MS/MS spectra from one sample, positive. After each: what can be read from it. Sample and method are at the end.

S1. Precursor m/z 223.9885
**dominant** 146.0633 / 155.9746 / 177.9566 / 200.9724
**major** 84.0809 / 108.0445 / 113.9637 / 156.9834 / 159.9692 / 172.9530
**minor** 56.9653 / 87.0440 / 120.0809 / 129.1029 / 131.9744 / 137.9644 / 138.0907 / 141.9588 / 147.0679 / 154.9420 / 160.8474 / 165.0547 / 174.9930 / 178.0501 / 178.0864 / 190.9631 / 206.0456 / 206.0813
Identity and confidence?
Reads as inorganic or metal-containing ion. Confidence 0.80. RT 0.8 min.

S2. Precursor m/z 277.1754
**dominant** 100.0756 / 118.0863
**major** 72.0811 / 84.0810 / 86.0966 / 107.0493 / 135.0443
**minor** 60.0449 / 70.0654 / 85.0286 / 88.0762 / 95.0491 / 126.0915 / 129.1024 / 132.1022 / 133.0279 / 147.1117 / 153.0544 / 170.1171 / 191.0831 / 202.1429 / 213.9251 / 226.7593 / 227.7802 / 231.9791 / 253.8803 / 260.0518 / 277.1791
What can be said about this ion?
Ion C12H25N2O5+, likely [M+H]+ of C12H24N2O5; structure open. Class: Carboxylic acids and derivatives. Confidence 0.79. RT 0.8 min.
Chance of each structure for C12H24N2O5 [M+H]+: CCC(C)C(NC(=O)C(N)C(C)C(O)CO)C(=O)O (in silico) 0.10; something else 0.90

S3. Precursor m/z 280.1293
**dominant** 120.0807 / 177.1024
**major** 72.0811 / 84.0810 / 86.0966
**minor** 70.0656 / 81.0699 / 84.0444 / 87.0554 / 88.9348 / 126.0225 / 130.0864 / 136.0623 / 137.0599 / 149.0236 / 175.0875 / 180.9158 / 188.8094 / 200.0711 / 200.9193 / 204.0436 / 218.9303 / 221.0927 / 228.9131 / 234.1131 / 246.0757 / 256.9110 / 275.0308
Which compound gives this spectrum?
[M+H]+ of C13H17N3O4; a weak lead is asparaginyl-phenylalanine, NC(=O)CC(N)C(=O)NC(Cc1ccccc1)C(=O)O or something close to it. Class: Carboxylic acids and derivatives. Confidence 0.66. RT 0.8 min.
Chance of each structure for C13H17N3O4 [M+H]+: asparaginyl-phenylalanine, NC(=O)CC(N)C(=O)NC(Cc1ccccc1)C(=O)O 0.66; something else 0.34
